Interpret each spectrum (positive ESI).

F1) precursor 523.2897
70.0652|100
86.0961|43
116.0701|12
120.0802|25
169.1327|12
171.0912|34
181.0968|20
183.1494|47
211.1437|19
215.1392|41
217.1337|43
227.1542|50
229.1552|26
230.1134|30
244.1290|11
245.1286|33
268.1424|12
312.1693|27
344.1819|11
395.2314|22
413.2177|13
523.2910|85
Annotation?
Small ions: 116.0701 C5H10NO2+, 86.0961 C5H12N+, 70.0652 C4H8N+. Often a marker: 86.0961 (leucine or isoleucine immonium), 70.0652 (proline immonium); isomers are possible. No formula scored well. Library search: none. tR 387 s.

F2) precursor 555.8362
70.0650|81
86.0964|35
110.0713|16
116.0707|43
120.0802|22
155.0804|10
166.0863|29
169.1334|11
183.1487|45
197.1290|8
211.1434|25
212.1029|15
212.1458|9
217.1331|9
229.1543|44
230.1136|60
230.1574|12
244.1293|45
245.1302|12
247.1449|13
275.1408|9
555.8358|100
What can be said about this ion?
Small ions: 116.0707 C5H10NO2+, 86.0964 C5H12N+, 70.0650 C4H8N+. Often a marker: 86.0964 (leucine or isoleucine immonium), 70.0650 (proline immonium); isomers are possible. No formula scored well. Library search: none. tR 392 s.

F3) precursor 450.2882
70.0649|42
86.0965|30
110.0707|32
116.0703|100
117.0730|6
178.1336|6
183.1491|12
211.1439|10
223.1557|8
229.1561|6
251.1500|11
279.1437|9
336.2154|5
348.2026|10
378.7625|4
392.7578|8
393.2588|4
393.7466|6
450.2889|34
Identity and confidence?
Small ions: 116.0703 C5H10NO2+, 86.0965 C5H12N+, 70.0649 C4H8N+. Often a marker: 86.0965 (leucine or isoleucine immonium), 70.0649 (proline immonium); isomers are possible. No formula scored well. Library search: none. tR 390 s.

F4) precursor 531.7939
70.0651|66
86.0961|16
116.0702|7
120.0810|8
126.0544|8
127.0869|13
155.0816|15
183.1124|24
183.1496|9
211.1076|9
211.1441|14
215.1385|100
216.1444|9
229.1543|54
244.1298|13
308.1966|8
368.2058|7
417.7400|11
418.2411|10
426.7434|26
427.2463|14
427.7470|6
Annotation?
Small ions: 116.0702 C5H10NO2+, 86.0961 C5H12N+, 70.0651 C4H8N+. Often a marker: 86.0961 (leucine or isoleucine immonium), 70.0651 (proline immonium); isomers are possible. No formula scored well. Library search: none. tR 391 s.

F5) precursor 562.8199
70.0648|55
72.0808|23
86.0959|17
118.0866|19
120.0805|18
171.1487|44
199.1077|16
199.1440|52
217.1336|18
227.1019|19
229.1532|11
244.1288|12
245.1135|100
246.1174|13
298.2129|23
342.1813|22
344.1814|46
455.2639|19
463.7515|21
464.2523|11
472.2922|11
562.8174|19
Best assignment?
Small ions: 118.0866 C5H12NO2+, 86.0959 C5H12N+, 72.0808 C4H10N+, 70.0648 C4H8N+. Often a marker: 86.0959 (leucine or isoleucine immonium), 70.0648 (proline immonium); isomers are possible. No formula scored well. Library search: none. tR 388 s.

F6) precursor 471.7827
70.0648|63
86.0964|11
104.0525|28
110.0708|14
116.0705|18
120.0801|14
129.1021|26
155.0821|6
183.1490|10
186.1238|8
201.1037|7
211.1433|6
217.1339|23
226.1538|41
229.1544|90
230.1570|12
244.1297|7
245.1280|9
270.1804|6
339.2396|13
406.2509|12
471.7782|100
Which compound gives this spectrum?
Small ions: 116.0705 C5H10NO2+, 86.0964 C5H12N+, 70.0648 C4H8N+. Often a marker: 70.0648 (proline immonium); isomers are possible. No formula scored well. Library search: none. tR 393 s.

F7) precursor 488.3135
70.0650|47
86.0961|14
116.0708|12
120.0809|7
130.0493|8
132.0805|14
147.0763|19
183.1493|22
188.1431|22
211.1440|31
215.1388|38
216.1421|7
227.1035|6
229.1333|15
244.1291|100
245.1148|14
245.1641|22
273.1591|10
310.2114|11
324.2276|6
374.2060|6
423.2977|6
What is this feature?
Small ions: 116.0708 C5H10NO2+, 86.0961 C5H12N+, 70.0650 C4H8N+. Often a marker: 70.0650 (proline immonium); isomers are possible. No formula scored well. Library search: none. tR 391 s.

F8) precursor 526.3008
70.0652|35 <C4H8N+>
86.0964|14 <C5H12N+>
120.0807|7
144.0799|18 <C10H10N+>
158.0836|25
159.0892|6
171.0916|73 <C11H11N2+>
172.0948|8
181.0973|23 <C9H13N2O2+>
199.0858|8 <C12H11N2O+>
215.1384|40 <C10H19N2O3+>
227.1543|54 <C15H19N2+>
228.1573|9
229.1551|6
267.1497|7 <C17H19N2O+>
268.1458|12 <C16H18N3O+>
284.1756|9 <C17H22N3O+>
312.1703|27 <C18H22N3O2+>
395.2286|18
413.2184|8
524.2799|9
526.3016|100 <C28H40N5O5+ (precursor)>
Which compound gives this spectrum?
Best ion formula, uncertain: C28H40N5O5+. (p = 0.66). tR 387 s.
Ranked candidates for C28H39N5O5 [M+H]+: 11% CC(C)CC1NC(C(=O)NCC(=O)N2CCCC2C(=O)NC(C(=O)O)C(C)C)Cc2c[nH]c3cccc1c23 (in silico); 89% none of these

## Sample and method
Organism: Burkholderia
Acquired on: impact
Medium: LB
Extract: solid-phase extraction
Strain: Burkholderia thailandensis E264
Time: 24 h
Title: Burkholderia trimethoprim LB
Tags: Burkholderia, Trimethoprim
Accession: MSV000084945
